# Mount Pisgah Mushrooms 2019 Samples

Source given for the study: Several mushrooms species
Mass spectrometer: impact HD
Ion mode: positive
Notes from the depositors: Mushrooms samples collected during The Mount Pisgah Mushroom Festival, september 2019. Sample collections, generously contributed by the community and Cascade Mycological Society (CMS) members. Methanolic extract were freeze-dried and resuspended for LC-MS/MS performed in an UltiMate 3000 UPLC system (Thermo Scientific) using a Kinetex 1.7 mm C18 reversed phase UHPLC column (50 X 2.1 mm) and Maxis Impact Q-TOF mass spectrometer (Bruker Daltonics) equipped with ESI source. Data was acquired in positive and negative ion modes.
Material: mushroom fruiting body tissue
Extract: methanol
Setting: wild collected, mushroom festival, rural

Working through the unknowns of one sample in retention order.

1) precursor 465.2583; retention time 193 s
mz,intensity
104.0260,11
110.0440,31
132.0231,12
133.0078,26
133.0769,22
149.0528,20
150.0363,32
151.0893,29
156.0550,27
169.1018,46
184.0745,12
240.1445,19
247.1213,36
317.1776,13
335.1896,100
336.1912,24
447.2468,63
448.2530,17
Losses from the precursor: H2O to 447.2468. Fragments with one fitting formula: 169.1018 C13H13+, 156.0550 C9H6N3+. No confident formula. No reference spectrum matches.

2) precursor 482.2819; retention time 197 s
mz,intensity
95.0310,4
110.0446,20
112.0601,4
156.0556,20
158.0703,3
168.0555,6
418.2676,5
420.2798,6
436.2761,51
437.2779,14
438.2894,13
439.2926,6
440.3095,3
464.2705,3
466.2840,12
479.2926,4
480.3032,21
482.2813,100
Losses from the precursor: CO2 to 438.2894, CH2O2 to 436.2761. Fragments with one fitting formula: 168.0555 C10H6N3+, 156.0556 C9H6N3+. No confident formula. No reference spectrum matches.

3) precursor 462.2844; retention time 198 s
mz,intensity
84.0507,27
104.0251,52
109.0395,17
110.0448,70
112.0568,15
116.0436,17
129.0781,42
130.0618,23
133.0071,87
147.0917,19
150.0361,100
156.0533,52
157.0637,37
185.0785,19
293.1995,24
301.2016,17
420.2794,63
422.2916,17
Fragments with one fitting formula: 147.0917 C9H11N2+, 109.0395 C5H5N2O+. No confident formula. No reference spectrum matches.

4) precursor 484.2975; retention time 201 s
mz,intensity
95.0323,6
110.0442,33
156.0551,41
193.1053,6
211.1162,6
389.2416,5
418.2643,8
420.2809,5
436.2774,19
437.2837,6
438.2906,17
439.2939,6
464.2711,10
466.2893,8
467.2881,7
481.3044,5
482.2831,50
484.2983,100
Losses from the precursor: CH2O2 to 438.2906. Fragments with one fitting formula: 156.0551 C9H6N3+. No confident formula. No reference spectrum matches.

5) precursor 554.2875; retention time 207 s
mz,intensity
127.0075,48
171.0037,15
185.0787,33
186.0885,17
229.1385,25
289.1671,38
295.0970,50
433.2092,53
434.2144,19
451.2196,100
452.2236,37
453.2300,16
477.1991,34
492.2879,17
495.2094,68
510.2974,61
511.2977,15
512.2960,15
Losses from the precursor: CO2 to 510.2974. No confident formula. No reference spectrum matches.

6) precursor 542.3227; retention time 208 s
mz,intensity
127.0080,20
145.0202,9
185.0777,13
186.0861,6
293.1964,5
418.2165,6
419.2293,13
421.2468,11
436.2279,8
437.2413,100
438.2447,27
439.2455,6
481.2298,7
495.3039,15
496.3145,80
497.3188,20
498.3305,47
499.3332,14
Losses from the precursor: CO2 to 498.3305, CH2O2 to 496.3145. No confident formula. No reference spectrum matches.

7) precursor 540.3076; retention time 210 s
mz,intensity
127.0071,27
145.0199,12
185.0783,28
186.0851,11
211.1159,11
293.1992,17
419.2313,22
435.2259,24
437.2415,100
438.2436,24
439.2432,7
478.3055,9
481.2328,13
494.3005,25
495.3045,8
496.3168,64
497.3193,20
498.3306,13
Losses from the precursor: CO2 to 496.3168, CH2O2 to 494.3005, C3H9N to 481.2328. No confident formula. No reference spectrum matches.

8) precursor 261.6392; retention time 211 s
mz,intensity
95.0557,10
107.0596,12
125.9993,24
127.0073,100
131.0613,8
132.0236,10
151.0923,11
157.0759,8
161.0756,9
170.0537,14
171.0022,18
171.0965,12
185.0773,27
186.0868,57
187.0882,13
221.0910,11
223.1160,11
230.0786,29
No confident formula. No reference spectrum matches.
